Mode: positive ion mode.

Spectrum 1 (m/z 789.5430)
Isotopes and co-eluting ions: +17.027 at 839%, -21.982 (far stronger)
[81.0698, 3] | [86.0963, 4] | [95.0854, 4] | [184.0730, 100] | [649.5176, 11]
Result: Likely the lipid PS 36:2 (C42H78NO10P, [M+H]+). What was isolated is the M+1 isotope of that ion. tR 17.1 min. Collision energy 27.5.

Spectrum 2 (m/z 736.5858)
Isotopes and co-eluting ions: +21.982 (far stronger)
[86.0962, 4] | [184.0730, 100] | [551.5023, 4] C35H67O4+
Result: Tentatively the lipid PC O-32:0;O (C40H82NO8P, [M+H]+). tR 17.1 min. Collision energy 27.5.

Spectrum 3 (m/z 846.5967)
[86.0962, 4] C5H12N+ | [184.0730, 100]
Result: Ion formula probably C49H85NO8P+. This scan alone may not settle the call. tR 17.1 min. Collision energy 27.5.

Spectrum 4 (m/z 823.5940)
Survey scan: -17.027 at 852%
[86.0963, 9] C5H12N+ | [162.9552, 9] | [184.0730, 100] | [185.0767, 26] | [186.0776, 19]
Result: Likely the lipid PC 38:6 (C46H80NO8P, [M+NH4]+). tR 17.1 min. Collision energy 27.5.

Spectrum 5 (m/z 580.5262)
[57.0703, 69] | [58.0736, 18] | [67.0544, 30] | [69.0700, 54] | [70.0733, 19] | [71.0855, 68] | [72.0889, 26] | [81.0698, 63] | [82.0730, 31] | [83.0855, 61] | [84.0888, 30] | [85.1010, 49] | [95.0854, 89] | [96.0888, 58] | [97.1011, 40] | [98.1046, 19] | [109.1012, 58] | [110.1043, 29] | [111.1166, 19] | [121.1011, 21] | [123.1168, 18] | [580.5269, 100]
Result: Small ions: 123.1168 C9H15+, 121.1011 C9H13+, 111.1166 C8H15+, 109.1012 C8H13+, 97.1011 C7H13+, 95.0854 C7H11+, 85.1010 C6H13+, 83.0855 C6H11+, 81.0698 C6H9+, 71.0855 C5H11+, 69.0700 C5H9+, 67.0544 C5H7+, 57.0703 C4H9+. tR 17.1 min. Collision energy 27.5.

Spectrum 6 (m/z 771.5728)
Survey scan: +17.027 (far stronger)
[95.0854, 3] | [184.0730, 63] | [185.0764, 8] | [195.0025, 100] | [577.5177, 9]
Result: Ion formula probably C43H81NO8P+. What was isolated is the M+1 isotope of that ion. tR 17.1 min. Collision energy 27.5.

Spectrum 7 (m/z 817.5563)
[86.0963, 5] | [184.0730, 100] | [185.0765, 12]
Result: Ion formula probably C47H79NO8P+. The spectrum may be mixed. tR 17.2 min. Collision energy 27.5.

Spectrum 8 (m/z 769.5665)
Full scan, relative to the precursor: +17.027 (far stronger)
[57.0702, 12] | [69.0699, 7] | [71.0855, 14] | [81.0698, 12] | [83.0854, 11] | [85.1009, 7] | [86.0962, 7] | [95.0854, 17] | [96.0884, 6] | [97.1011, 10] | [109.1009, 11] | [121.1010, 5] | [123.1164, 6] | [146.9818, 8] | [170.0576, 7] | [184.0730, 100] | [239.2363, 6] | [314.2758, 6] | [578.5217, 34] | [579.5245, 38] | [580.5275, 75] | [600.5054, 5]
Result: Small ions: 123.1164 C9H15+, 121.1010 C9H13+, 109.1009 C8H13+, 97.1011 C7H13+, 95.0854 C7H11+, 86.0962 C5H12N+, 85.1009 C6H13+, 83.0854 C6H11+, 81.0698 C6H9+, 71.0855 C5H11+, 69.0699 C5H9+, 57.0702 C4H9+. tR 17.2 min. Collision energy 27.5.

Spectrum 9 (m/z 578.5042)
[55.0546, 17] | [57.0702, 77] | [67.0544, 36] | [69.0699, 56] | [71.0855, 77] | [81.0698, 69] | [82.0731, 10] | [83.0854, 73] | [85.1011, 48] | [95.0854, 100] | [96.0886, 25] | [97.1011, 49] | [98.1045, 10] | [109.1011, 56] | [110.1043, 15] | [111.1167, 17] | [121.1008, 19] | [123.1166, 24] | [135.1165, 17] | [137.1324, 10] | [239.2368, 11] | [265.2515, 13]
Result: Small ions: 137.1324 C10H17+, 135.1165 C10H15+, 123.1166 C9H15+, 121.1008 C9H13+, 111.1167 C8H15+, 109.1011 C8H13+, 97.1011 C7H13+, 95.0854 C7H11+, 85.1011 C6H13+, 83.0854 C6H11+, 81.0698 C6H9+, 71.0855 C5H11+, 69.0699 C5H9+, 67.0544 C5H7+, 57.0702 C4H9+, 55.0546 C4H7+. The spectrum may be mixed. tR 17.2 min. Collision energy 27.5.

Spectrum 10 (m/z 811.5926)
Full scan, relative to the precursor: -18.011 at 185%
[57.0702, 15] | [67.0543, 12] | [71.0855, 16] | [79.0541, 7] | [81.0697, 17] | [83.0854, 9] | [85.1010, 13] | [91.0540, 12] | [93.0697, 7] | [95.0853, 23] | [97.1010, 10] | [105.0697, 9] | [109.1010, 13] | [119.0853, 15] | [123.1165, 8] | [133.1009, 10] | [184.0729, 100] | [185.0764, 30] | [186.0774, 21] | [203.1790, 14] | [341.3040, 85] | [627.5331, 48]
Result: Small ions: 133.1009 C10H13+, 123.1165 C9H15+, 119.0853 C9H11+, 109.1010 C8H13+, 105.0697 C8H9+, 97.1010 C7H13+, 95.0853 C7H11+, 93.0697 C7H9+, 91.0540 C7H7+, 85.1010 C6H13+, 83.0854 C6H11+, 81.0697 C6H9+, 79.0541 C6H7+, 71.0855 C5H11+, 67.0543 C5H7+, 57.0702 C4H9+. tR 17.2 min. Collision energy 27.5.

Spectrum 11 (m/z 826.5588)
[56.0498, 10] C3H6N+ | [57.0702, 30] C4H9+ | [67.0543, 14] C5H7+ | [71.0855, 20] C5H11+ | [81.0698, 23] C6H9+ | [83.0852, 13] C6H11+ | [85.1011, 19] C6H13+ | [91.0541, 17] C7H7+ | [93.0699, 11] C7H9+ | [95.0853, 29] C7H11+ | [97.1012, 15] C7H13+ | [102.0548, 62] C4H8NO2+ | [105.0697, 13] C8H9+ | [109.1012, 19] C8H13+ | [119.0851, 20] C9H11+ | [123.1167, 9] C9H15+ | [133.1010, 10] C10H13+ | [147.1165, 9] C11H15+ | [184.0728, 29] | [203.1794, 20] C15H23+ | [341.3044, 100] C21H41O3+ | [627.5329, 59] C41H71O4+
Result: C45H81NO10P+; most likely C45H80NO10P as [M+H]+. No structure assigned. Class: Glycerophospholipids. tR 17.2 min. Collision energy 27.5.
Ranked candidates for C45H80NO10P [M+H]+: CCCCCC=CCC=CCC=CCC=CCCCC(=O)OC(COC(=O)CCCCCCCCCCCCCCCCC)COP(=O)(O)OCCNCC(=O)O: 30%; CCCCCC=CCC=CCC=CCC=CCCCC(=O)OCC(COP(=O)(O)OCCNCC(=O)O)OC(=O)CCCCCCCCCCCCCCCCC (in silico): 3%; something else: 67%

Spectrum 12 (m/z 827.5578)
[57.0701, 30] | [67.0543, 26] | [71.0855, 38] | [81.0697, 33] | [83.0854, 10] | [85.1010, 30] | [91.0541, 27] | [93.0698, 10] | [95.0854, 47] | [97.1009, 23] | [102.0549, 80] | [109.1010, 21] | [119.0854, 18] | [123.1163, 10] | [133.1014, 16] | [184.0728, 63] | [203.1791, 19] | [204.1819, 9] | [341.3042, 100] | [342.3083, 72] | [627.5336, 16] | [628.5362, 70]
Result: Likely the lipid PS 39:4 (C45H80NO10P, [M+H]+). What was isolated is the M+1 isotope of that ion. tR 17.2 min. Collision energy 27.5.

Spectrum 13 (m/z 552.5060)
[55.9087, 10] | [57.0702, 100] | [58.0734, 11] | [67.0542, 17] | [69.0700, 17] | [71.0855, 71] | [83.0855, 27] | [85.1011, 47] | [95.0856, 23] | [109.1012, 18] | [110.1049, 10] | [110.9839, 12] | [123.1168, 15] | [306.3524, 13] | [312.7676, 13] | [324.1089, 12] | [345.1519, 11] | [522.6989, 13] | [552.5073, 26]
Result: Ion formula probably C35H67O4+. tR 17.2 min. Collision energy 27.5.

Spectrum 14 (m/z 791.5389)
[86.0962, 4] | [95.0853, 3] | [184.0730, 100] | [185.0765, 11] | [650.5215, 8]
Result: Composition C45H77NO8P+; not identified further. Class: Glycerophospholipids. What was isolated is the M+1 isotope of that ion. The spectrum may be mixed. tR 17.2 min. Collision energy 27.5.

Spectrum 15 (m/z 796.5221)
[86.0963, 5] C5H12N+ | [184.0730, 100]
Result: Tentatively the lipid PC 34:2 (C42H80NO8P, [M+K]+). Another ion of the same compound would help confirm this. The spectrum may be mixed. tR 17.3 min. Collision energy 27.5.

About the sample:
Acquired on: Thermo Q Exactive Orbitrap
Method: positive mode
Run type: pooled QC
This injection: genotype: CHCHD10 S55L Het; chromatography: Reversed phase; Imtakt Cadenza CD-C18 (150 x 2.1mm, 3um); treatment: Control Diet
Dataset: Effect of high fat diet on heart lipidome in CHCHD10 mutant mice
